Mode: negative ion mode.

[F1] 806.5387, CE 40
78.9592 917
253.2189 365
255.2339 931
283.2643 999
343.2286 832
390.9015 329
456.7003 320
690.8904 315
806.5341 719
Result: Probably PE 40:6;O, C45H78NO9P, as [M-H]-. Retention time: 16.6 min.
Peak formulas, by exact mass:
  806.5341: C45H77NO9P- (precursor)
  343.2286: C22H31O3-
  283.2643: C18H35O2-
  255.2339: C16H31O2-
  253.2189: C16H29O2-
  78.9592: O3P-

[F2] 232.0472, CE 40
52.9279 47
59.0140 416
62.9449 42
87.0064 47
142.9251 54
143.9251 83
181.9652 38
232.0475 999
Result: Ion formula probably C8H10NO7-. This scan alone may not settle the call. Retention time: 16.7 min.
Peak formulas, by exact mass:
  232.0475: C8H10NO7- (precursor)
  59.0140: C2H3O2-
Possible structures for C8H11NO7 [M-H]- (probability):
  2,3-diacetyloxy-4-amino-4-oxobutanoic acid, CC(=O)OC(C(N)=O)C(OC(C)=O)C(=O)O, p=15%
  CC(=O)OC1COC2C(O[N+](=O)[O-])COC12, p=3%
  none of these, p=82%

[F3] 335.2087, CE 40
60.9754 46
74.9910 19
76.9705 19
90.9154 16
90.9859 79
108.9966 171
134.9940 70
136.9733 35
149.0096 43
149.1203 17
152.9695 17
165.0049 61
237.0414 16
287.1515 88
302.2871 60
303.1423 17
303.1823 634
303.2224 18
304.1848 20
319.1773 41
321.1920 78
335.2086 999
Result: Candidate ion formulas, none certain: C16H31O7-, score 0.90. The first would be C16H32O7 as [M-H]-. If C16H31O7-: fragments: 321.1920 C15H29O7-, 319.1773 C15H27O7-, 303.1823 C15H27O6-, 287.1515 C14H23O6-, 165.0049 C4H5O7-, 149.0096 C4H5O6-, 136.9733 C2HO7-, 134.9940 C3H3O6-. Losses from the precursor: CH4O to 303.1823. Retention time: 16.7 min.

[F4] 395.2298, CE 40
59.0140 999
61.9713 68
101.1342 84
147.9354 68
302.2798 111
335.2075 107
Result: Candidate ion formulas, none certain: C18H35O9-, score 0.77. If C18H35O9-: peaks explained: 101.1342 C7H17-, 59.0140 C2H3O2-. Losses from the precursor: C2H4O2 to 335.2075. Retention time: 16.7 min.

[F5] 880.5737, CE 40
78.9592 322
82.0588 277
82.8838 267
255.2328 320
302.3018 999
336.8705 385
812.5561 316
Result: Ion formula probably C48H83NO11P-. This scan alone may not settle the call. Much of the strong signal is not assigned to this ion. Retention time: 16.7 min.

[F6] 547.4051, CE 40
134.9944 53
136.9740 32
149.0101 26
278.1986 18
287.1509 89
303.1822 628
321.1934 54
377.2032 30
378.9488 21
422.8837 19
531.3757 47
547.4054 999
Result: Candidate ion formulas, none certain: C30H59O6S-, score 0.14. Retention time: 16.7 min.

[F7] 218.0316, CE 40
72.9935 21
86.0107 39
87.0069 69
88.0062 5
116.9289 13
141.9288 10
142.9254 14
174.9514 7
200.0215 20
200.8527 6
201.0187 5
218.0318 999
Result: Likely inorganic or metal-containing ion. This scan alone may not settle the call. Retention time: 16.7 min.

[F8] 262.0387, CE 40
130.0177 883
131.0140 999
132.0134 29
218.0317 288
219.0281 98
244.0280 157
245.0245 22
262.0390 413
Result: Likely metal adduct ion. Retention time: 16.7 min.

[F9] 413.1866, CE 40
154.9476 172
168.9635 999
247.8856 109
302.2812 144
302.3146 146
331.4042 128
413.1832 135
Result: Candidate ion formulas, none certain: C21H34ClN2S2-, score 0.11. Retention time: 16.7 min.

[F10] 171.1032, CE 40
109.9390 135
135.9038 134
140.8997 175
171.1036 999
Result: Ion formula probably C9H15O3-. The spectrum may be mixed. Retention time: 16.7 min.

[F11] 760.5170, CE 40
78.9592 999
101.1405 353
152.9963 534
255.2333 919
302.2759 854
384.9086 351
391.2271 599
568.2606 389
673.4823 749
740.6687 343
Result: Probably PS 34:1, C40H76NO10P, as [M-H]-. Retention time: 16.8 min.
Peak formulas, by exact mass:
  673.4823: C37H70O8P-
  391.2271: C19H36O6P-
  255.2333: C16H31O2-
  152.9963: C3H6O5P-
  78.9592: O3P-

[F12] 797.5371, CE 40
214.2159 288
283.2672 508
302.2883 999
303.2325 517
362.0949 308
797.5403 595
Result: Ion formula probably C44H78O10P-. Much of the strong signal is not assigned to this ion. Retention time: 16.8 min.

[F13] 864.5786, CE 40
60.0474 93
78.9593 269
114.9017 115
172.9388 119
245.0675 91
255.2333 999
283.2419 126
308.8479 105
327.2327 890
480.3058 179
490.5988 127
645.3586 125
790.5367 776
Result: Composition C48H83NO10P-; not identified further. This scan alone may not settle the call. Retention time: 16.8 min.

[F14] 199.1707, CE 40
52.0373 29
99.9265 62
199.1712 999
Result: Ion formula probably C12H23O2-. This scan alone may not settle the call. Retention time: 16.8 min.

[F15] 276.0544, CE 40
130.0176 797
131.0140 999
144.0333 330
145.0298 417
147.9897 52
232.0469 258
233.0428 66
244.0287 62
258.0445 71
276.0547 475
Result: Not annotated. Retention time: 16.8 min.

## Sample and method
Organism: Mus musculus
Instrument: Thermo Q Exactive HF hybrid Orbitrap
Genotype: wild type
Strain: C57 (wild-type control for Shank3b)
Material: anterior cingulate cortex
Sample: chromatography: Reversed phase; Thermo Hypersil GOLD aQ (100 x 2.1mm,1.9um); sample source: Anterior Cingulate Cortex; treatment: WT
Dataset: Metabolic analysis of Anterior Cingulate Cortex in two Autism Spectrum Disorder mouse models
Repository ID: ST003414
